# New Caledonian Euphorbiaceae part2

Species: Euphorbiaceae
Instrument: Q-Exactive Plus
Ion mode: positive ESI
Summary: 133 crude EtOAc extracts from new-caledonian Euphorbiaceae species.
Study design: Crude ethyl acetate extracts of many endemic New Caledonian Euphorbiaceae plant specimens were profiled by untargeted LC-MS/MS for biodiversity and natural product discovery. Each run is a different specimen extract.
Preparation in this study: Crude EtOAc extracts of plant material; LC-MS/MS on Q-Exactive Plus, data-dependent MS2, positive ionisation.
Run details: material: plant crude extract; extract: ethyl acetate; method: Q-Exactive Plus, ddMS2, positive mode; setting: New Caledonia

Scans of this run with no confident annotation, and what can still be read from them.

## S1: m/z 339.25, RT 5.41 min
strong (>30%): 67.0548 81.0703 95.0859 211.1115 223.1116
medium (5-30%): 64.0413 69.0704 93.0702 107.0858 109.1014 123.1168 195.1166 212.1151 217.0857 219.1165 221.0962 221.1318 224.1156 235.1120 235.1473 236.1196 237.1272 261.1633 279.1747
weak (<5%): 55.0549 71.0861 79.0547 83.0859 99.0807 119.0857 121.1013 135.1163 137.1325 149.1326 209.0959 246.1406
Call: Fragments with one fitting formula: 123.1168 C9H15+, 109.1014 C8H13+, 107.0858 C8H11+, 95.0859 C7H11+, 93.0702 C7H9+, 81.0703 C6H9+, 69.0704 C5H9+, 67.0548 C5H7+.

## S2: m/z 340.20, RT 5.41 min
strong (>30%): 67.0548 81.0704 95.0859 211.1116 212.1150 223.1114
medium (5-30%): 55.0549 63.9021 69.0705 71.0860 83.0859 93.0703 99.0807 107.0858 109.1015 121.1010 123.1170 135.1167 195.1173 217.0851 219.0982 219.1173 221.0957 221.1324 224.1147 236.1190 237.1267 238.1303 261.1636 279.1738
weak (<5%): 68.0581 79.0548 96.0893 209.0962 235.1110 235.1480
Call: Fragments with one fitting formula: 135.1167 C10H15+, 123.1170 C9H15+, 121.1010 C9H13+, 109.1015 C8H13+, 107.0858 C8H11+, 99.0807 C6H11O+, 95.0859 C7H11+, 93.0703 C7H9+, 83.0859 C6H11+, 81.0704 C6H9+, 71.0860 C5H11+, 69.0705 C5H9+, 67.0548 C5H7+, 55.0549 C4H7+.

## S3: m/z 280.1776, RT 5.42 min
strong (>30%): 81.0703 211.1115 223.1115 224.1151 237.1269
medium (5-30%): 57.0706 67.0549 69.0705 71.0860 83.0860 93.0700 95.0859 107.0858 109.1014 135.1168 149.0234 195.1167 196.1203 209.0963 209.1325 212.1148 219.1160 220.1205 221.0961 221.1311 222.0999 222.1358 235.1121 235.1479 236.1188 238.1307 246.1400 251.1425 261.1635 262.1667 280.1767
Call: Best ion formula, uncertain: C20H23O+. The selected precursor is its M+1 isotope peak. Estimated probability 0.88.

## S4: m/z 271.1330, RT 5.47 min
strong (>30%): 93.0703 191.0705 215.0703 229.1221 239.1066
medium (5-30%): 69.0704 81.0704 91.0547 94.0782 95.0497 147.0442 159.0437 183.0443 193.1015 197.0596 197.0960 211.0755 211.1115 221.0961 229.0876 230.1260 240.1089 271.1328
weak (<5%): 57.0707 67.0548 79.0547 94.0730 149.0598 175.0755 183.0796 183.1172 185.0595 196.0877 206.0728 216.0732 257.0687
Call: Fragments with one fitting formula: 95.0497 C6H7O+, 93.0703 C7H9+, 91.0547 C7H7+, 81.0704 C6H9+, 69.0704 C5H9+.

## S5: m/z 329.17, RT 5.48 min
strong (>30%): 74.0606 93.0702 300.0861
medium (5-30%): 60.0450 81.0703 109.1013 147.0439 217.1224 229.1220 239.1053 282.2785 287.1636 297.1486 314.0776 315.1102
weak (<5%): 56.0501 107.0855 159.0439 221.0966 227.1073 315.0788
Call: Fragments with one fitting formula: 109.1013 C8H13+, 93.0702 C7H9+, 81.0703 C6H9+, 74.0606 C3H8NO+, 60.0450 C2H6NO+.

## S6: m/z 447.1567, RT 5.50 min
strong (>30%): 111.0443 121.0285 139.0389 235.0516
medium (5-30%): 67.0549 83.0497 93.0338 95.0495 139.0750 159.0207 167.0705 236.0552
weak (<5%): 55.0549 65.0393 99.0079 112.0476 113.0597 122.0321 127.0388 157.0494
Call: Fragments with one fitting formula: 139.0389 C7H7O3+, 111.0443 C6H7O2+, 95.0495 C6H7O+, 93.0338 C6H5O+, 83.0497 C5H7O+, 67.0549 C5H7+.

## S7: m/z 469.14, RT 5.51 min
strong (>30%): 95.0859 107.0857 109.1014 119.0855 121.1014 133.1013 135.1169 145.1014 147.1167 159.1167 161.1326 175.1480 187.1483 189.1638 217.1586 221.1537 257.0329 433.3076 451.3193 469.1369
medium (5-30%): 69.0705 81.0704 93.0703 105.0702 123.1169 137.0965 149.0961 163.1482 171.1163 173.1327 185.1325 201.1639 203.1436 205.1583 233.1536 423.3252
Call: Fragments with one fitting formula: 173.1327 C13H17+, 163.1482 C12H19+, 161.1326 C12H17+, 159.1167 C12H15+, 149.0961 C10H13O+, 147.1167 C11H15+, 145.1014 C11H13+, 137.0965 C9H13O+, 135.1169 C10H15+, 133.1013 C10H13+, 123.1169 C9H15+, 121.1014 C9H13+, 119.0855 C9H11+, 109.1014 C8H13+, 107.0857 C8H11+, 105.0702 C8H9+, 95.0859 C7H11+, 93.0703 C7H9+, 81.0704 C6H9+, 69.0705 C5H9+.

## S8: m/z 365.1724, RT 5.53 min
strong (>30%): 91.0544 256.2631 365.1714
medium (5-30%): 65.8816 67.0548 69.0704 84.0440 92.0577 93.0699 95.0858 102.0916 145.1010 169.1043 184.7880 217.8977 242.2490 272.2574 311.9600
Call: Fragments with one fitting formula: 145.1010 C11H13+, 102.0916 C5H12NO+, 95.0858 C7H11+, 93.0699 C7H9+, 91.0544 C7H7+, 84.0440 C4H6NO+, 69.0704 C5H9+, 67.0548 C5H7+. Commonly read as 91.0544 (benzyl or tropylium), though other structures fit.

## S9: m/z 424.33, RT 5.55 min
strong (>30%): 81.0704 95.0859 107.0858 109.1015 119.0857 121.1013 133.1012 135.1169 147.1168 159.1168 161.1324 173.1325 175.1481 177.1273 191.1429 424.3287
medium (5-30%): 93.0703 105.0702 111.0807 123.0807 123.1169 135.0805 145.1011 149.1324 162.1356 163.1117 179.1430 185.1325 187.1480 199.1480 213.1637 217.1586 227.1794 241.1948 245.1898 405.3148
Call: Best ion formula, uncertain: C29H43O2+. The selected precursor is its M+1 isotope peak. Estimated probability 0.67.

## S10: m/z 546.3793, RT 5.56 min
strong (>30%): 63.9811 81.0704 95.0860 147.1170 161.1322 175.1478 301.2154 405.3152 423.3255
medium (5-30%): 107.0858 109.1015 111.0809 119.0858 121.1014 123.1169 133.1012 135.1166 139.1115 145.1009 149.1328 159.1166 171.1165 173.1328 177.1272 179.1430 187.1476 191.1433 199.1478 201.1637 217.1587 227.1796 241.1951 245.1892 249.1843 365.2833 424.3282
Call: Fragments with one fitting formula: 173.1328 C13H17+, 171.1165 C13H15+, 161.1322 C12H17+, 159.1166 C12H15+, 149.1328 C11H17+, 147.1170 C11H15+, 145.1009 C11H13+, 135.1166 C10H15+, 133.1012 C10H13+, 123.1169 C9H15+, 121.1014 C9H13+, 119.0858 C9H11+, 111.0809 C7H11O+, 109.1015 C8H13+, 107.0858 C8H11+, 95.0860 C7H11+, 81.0704 C6H9+.

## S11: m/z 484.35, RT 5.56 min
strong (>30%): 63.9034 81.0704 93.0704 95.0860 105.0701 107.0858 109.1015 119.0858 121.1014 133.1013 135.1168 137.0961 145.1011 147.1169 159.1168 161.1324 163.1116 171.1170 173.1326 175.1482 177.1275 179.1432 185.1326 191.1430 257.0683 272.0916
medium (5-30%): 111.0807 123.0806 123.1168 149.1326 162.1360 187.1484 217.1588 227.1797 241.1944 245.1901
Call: Ion formula C31H47O4+; adduct and structure open. The selected precursor is its M+1 isotope peak. Estimated probability 0.93.

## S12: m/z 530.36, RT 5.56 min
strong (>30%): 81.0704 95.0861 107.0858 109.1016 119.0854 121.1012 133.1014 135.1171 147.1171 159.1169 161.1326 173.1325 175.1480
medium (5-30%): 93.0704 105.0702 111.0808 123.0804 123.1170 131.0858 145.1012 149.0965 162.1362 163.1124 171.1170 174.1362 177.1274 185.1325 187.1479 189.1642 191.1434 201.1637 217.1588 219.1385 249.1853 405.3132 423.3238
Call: Fragments with one fitting formula: 173.1325 C13H17+, 171.1170 C13H15+, 163.1124 C11H15O+, 161.1326 C12H17+, 159.1169 C12H15+, 149.0965 C10H13O+, 147.1171 C11H15+, 145.1012 C11H13+, 135.1171 C10H15+, 133.1014 C10H13+, 131.0858 C10H11+, 123.1170 C9H15+, 123.0804 C8H11O+, 121.1012 C9H13+, 119.0854 C9H11+, 111.0808 C7H11O+, 109.1016 C8H13+, 107.0858 C8H11+, 105.0702 C8H9+, 95.0861 C7H11+, 93.0704 C7H9+, 81.0704 C6H9+.

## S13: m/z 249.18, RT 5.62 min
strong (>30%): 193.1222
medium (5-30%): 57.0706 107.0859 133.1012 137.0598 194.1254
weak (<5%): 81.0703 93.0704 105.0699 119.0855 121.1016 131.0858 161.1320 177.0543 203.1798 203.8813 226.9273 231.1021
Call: Fragments with one fitting formula: 57.0706 C4H9+.

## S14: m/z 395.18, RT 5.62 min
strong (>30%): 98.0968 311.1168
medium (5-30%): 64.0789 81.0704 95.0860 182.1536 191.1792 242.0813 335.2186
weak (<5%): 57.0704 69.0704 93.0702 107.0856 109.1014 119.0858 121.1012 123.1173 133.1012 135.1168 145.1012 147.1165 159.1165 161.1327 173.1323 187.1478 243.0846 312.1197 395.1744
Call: Fragments with one fitting formula: 98.0968 C6H12N+, 95.0860 C7H11+, 81.0704 C6H9+.

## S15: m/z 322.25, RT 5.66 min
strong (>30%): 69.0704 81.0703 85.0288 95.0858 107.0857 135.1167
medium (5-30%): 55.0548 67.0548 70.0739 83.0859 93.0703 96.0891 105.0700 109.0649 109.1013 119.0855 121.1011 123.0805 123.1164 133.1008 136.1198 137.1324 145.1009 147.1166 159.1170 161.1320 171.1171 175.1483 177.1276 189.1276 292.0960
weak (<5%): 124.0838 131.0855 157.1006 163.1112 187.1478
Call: Fragments with one fitting formula: 171.1171 C13H15+, 159.1170 C12H15+, 147.1166 C11H15+, 145.1009 C11H13+, 137.1324 C10H17+, 135.1167 C10H15+, 133.1008 C10H13+, 123.0805 C8H11O+, 121.1011 C9H13+, 119.0855 C9H11+, 109.1013 C8H13+, 109.0649 C7H9O+, 107.0857 C8H11+, 105.0700 C8H9+, 95.0858 C7H11+, 93.0703 C7H9+, 85.0288 C4H5O2+, 83.0859 C6H11+, 81.0703 C6H9+, 69.0704 C5H9+, 67.0548 C5H7+, 55.0548 C4H7+.
